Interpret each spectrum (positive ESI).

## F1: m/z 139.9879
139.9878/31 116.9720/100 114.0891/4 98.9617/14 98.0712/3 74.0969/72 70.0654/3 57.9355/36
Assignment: Reads as inorganic or metal-containing ion. A better scan would help confirm this. (p = 0.78). Eluted at 8.2 min.

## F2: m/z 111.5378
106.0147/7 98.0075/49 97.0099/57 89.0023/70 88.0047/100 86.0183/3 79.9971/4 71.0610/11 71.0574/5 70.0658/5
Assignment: Not annotated. Eluted at 8.2 min.

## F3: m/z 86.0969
86.0968/100 [C5H12N+ (precursor)] 69.0704/23 [C5H9+ loss of NH3] 69.0340/9 58.0658/9 [C3H8N+ loss of C2H4] 50.0044/2
Assignment: C5H12N+; most likely C5H11N as [M+H]+. No structure assigned. (p = 0.90). Eluted at 8.1 min.
Possible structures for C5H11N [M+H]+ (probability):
20% Piperidine, C1CCNCC1
10% 3-methylbutan-1-imine, CC(C)CC=N
4% 2-methylbutan-1-imine, CCC(C)C=N
66% something else

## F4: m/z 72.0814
72.0813/100 [C4H10N+ (precursor)] 57.0580/10 55.0549/41 [C4H7+ loss of NH3] 55.0186/2
Assignment: Tentative composition C4H10N+. (p = 0.87). Eluted at 8.1 min.

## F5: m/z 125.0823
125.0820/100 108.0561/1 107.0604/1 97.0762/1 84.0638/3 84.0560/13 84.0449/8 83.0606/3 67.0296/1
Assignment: Low-mass fragments fit 97.0762 C5H9N2+, 84.0449 C4H6NO+, 83.0606 C4H7N2+, 67.0296 C3H3N2+. Commonly read as 84.0449 (glutamate or glutamine fragment), though other structures fit. Eluted at 8.2 min.

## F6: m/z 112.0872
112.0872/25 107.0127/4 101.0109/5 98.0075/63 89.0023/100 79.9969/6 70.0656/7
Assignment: C5H10N3+; most likely C5H9N3 as [M+H]+. No structure assigned. Much of the strong signal is not assigned to this ion. Eluted at 8.3 min.

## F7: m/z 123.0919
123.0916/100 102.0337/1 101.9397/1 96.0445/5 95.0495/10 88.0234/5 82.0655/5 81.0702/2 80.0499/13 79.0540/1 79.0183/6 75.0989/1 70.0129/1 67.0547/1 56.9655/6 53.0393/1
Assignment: The ion is C7H11N2+. A better scan would help confirm this. Eluted at 8.3 min.

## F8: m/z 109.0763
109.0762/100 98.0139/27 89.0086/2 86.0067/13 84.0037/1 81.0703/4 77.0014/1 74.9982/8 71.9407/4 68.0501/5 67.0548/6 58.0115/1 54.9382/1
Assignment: C6H9N2+; most likely C6H8N2 as [M+H]+. No structure assigned. Eluted at 8.2 min.

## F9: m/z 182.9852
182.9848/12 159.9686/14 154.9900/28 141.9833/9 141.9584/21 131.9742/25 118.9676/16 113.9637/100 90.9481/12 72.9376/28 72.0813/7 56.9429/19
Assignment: Reads as inorganic or metal-containing ion. (p = 0.80). Eluted at 8.3 min.

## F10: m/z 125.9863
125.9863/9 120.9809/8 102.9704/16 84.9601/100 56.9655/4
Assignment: Reads as calcium adduct ion (CaC3H4NO2+). (p = 0.65). Eluted at 8.2 min.

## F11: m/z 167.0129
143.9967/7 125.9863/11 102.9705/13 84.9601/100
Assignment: Reads as calcium adduct ion (CaC5H7N2O2+). (p = 0.89). Eluted at 8.1 min.

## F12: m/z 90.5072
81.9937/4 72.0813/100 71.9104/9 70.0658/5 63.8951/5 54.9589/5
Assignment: No annotation. Eluted at 8.1 min.

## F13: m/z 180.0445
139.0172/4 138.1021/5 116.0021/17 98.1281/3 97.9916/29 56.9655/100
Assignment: Reads as calcium adduct ion (CaC6H10N3O+). (p = 0.90). Eluted at 8.3 min.

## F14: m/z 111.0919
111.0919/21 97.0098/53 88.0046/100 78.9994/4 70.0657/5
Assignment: Tentative composition C6H11N2+. This spectrum alone may not be enough to confirm it. Much of the strong signal is not assigned to this ion. Eluted at 8.3 min.

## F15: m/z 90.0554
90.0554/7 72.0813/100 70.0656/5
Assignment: The ion is C3H8NO2+. Much of the strong signal is not assigned to this ion. Eluted at 8.1 min.

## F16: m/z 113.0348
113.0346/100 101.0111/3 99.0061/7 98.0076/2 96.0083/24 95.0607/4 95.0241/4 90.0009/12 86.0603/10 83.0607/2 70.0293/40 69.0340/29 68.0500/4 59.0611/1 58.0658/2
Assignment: [M+H]+ of C4H4N2O2; best candidate, uncertain: Uracil, O=c1cc[nH]c(=O)[nH]1. Eluted at 8.3 min.

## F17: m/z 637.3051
637.3057/39 [C33H51O8P2+ (precursor)] 581.2422/100 [C29H43O8P2+ loss of C4H8] 525.1802/24 [C25H35O8P2+] 469.1193/10 [C21H27O8P2+] 393.0856/17 [C15H23O8P2+] 337.0228/65 239.0459/9 227.0462/5 [C10H12O4P+] 175.0154/9 [C6H8O4P+] 163.0150/5 [C5H8O4P+] 159.0805/6 [C11H11O+] 151.0151/7 [C4H8O4P+] 147.1167/36 [C11H15+] 141.0697/9 [C11H9+] 119.0857/6 [C9H11+] 117.0700/4 [C9H9+] 105.0702/6 [C8H9+] 98.9846/5 [H4O4P+] 91.0545/11 [C7H7+] 83.0496/65 [C5H7O+] 57.0706/41 [C4H9+] 55.0550/6 [C4H7+]
Assignment: Tentative composition C33H51O8P2+. (p = 0.66). Eluted at 8.2 min.
Possible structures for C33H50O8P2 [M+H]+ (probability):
49% CC(C)(C)c1ccc(OP2(=O)OCC3(CO2)COP(=O)(Oc2ccc(C(C)(C)C)cc2C(C)(C)C)OC3)c(C(C)(C)C)c1
51% something else

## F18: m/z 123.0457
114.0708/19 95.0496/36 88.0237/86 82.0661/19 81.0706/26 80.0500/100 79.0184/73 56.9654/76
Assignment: Low-mass fragments fit 79.0184 C5H3O+. Eluted at 8.1 min.

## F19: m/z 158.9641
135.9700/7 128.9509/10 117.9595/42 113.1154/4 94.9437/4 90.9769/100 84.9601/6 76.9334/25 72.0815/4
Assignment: Reads as inorganic or metal-containing ion. (p = 0.80). Eluted at 8.2 min.

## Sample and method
MS platform: Q Exactive Plus
Preparation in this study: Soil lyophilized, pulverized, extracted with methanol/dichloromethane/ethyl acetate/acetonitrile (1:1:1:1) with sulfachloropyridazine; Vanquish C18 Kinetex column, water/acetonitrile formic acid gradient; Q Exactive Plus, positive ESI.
This injection: setting: city: Harrah; state: OK; material: backyard soil; extract: methanol/dichloromethane/ethyl acetate/acetonitrile 1:1:1:1; method: C18 reverse phase, positive mode, Q Exactive Plus
Project: Universtiy of Oklahoma USA soils 2019
MassIVE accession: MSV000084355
